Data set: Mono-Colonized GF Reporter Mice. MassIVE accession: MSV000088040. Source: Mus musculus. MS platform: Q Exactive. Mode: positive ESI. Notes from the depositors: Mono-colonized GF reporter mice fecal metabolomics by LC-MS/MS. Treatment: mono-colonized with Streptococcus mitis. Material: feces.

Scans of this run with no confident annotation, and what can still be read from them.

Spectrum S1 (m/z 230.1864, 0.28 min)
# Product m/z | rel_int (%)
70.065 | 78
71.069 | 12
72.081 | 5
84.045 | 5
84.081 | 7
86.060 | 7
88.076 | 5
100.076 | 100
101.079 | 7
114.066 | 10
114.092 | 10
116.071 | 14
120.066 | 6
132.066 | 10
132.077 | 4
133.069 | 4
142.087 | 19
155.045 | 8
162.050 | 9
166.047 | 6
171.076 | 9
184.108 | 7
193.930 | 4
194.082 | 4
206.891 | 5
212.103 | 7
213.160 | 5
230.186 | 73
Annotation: Likely formula C11H23N3O2 ([M+H]+, ion C11H24N3O2+). Confidence 0.82.
Fragment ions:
- 230.186 precursor
- 213.160 C11H21N2O2+
- 142.087 C7H12NO2+
- 116.071 C5H10NO2+
- 114.092 C6H12NO+
- 114.066 C4H8N3O+
- 100.076 C5H10NO+
- 88.076 C4H10NO+
- 86.060 C4H8NO+
- 84.081 C5H10N+
- 84.045 C4H6NO+
- 72.081 C4H10N+
- 70.065 C4H8N+

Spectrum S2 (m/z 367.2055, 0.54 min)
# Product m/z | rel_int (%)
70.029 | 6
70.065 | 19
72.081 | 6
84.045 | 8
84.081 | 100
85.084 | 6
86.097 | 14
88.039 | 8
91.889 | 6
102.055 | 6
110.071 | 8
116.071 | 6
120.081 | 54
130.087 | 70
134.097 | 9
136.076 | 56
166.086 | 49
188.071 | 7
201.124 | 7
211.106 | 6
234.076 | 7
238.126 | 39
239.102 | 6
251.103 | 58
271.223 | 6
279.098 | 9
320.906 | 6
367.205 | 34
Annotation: Low-mass fragments fit 136.076 C8H10NO+, 134.097 C9H12N+, 130.087 C6H12NO2+, 120.081 C8H10N+, 116.071 C5H10NO2+, 110.071 C5H8N3+, 102.055 C4H8NO2+, 88.039 C3H6NO2+, 86.097 C5H12N+, 84.081 C5H10N+, 84.045 C4H6NO+, 72.081 C4H10N+, 70.065 C4H8N+, 70.029 C3H4NO+. Commonly read as 136.076 (tyrosine immonium), 120.081 (phenylalanine immonium), 84.081 (lysine or pipecolate immonium), though other structures fit. No confident formula. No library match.

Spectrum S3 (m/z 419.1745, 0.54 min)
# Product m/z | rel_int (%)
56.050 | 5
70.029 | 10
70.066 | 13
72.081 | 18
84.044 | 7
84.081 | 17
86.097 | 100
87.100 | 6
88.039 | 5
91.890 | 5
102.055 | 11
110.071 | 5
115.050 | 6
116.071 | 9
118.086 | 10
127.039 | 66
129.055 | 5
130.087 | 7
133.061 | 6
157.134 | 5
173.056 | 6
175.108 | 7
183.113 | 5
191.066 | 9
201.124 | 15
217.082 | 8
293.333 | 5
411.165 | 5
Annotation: Low-mass fragments fit 173.056 C6H9N2O4+, 130.087 C6H12NO2+, 129.055 C6H9O3+, 127.039 C6H7O3+, 118.086 C5H12NO2+, 116.071 C5H10NO2+, 115.050 C4H7N2O2+, 102.055 C4H8NO2+, 86.097 C5H12N+, 84.081 C5H10N+, 84.044 C4H6NO+, 72.081 C4H10N+, 70.066 C4H8N+, 70.029 C3H4NO+. Commonly read as 86.097 (leucine or isoleucine immonium), 84.081 (lysine or pipecolate immonium), though other structures fit. No confident formula. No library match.

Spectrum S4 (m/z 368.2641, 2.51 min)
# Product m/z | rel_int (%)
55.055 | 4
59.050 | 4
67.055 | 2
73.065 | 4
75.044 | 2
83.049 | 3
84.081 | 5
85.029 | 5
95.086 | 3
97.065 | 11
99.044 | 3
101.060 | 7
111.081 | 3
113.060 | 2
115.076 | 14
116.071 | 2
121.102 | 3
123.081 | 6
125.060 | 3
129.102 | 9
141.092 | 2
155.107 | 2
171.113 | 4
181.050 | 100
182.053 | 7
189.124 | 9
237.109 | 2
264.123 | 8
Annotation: Tentative composition C17H38NO7+. This spectrum alone may not be enough to confirm it.

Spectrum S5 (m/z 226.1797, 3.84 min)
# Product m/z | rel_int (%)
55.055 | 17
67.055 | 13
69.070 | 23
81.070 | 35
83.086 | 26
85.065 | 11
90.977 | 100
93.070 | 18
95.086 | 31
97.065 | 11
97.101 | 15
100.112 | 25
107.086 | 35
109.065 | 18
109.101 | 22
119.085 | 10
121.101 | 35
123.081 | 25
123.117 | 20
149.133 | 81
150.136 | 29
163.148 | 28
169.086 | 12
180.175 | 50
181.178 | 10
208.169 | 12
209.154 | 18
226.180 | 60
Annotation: Tentative composition C13H24NO2+. Confidence 0.88.
Fragment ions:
- 226.180 precursor
- 209.154 C13H21O2+
- 208.169 C13H22NO+
- 180.175 C12H22N+
- 163.148 C12H19+
- 149.133 C11H17+
- 123.117 C9H15+
- 119.085 C9H11+
- 109.101 C8H13+
- 109.065 C7H9O+
- 107.086 C8H11+
- 100.112 C6H14N+
- 97.101 C7H13+
- 97.065 C6H9O+
- 95.086 C7H11+
- 93.070 C7H9+
- 85.065 C5H9O+
- 83.086 C6H11+
- 81.070 C6H9+
- 69.070 C5H9+
- 67.055 C5H7+
- 55.055 C4H7+

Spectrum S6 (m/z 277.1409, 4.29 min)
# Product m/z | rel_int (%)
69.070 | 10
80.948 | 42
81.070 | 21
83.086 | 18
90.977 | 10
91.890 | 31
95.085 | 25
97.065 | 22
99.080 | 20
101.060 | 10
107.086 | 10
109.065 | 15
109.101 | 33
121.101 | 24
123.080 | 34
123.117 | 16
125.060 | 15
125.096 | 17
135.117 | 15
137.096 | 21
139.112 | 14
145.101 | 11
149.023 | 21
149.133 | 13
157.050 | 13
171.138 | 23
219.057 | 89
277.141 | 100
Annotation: The ion is C14H22NaO4+. This ion alone may not settle the call. Confidence 0.96.
Fragment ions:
- 277.141 precursor
- 171.138 C10H19O2+
- 157.050 C7H9O4+
- 149.133 C11H17+
- 145.101 C11H13+
- 139.112 C9H15O+
- 137.096 C9H13O+
- 135.117 C10H15+
- 125.096 C8H13O+
- 125.060 C7H9O2+
- 123.117 C9H15+
- 109.101 C8H13+
- 109.065 C7H9O+
- 107.086 C8H11+
- 101.060 C5H9O2+
- 99.080 C6H11O+
- 97.065 C6H9O+
- 95.085 C7H11+
- 83.086 C6H11+
- 81.070 C6H9+
- 69.070 C5H9+

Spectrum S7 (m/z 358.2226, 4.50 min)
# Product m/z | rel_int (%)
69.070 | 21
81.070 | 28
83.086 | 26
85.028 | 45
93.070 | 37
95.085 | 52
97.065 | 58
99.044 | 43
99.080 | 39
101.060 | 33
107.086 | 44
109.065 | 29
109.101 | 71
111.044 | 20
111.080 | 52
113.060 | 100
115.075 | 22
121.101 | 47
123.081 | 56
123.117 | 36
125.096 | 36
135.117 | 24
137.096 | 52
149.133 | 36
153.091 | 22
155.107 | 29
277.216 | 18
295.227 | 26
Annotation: Likely formula C18H28O6 ([M+NH4]+, ion C18H32NO6+). Confidence 0.78.
Fragment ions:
- 155.107 C9H15O2+
- 153.091 C9H13O2+
- 149.133 C11H17+
- 137.096 C9H13O+
- 135.117 C10H15+
- 125.096 C8H13O+
- 123.117 C9H15+
- 115.075 C6H11O2+
- 113.060 C6H9O2+
- 111.080 C7H11O+
- 111.044 C6H7O2+
- 109.101 C8H13+
- 109.065 C7H9O+
- 107.086 C8H11+
- 101.060 C5H9O2+
- 99.080 C6H11O+
- 99.044 C5H7O2+
- 97.065 C6H9O+
- 95.085 C7H11+
- 93.070 C7H9+
- 85.028 C4H5O2+
- 83.086 C6H11+
- 81.070 C6H9+
- 69.070 C5H9+

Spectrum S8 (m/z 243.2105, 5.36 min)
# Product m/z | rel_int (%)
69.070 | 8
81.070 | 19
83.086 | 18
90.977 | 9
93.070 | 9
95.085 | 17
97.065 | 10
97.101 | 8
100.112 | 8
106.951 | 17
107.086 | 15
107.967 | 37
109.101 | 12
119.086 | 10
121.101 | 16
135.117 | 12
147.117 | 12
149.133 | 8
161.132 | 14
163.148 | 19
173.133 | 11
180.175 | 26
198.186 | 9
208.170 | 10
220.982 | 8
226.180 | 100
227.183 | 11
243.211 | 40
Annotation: Tentative composition C18H27+. Possibly formed in the source.
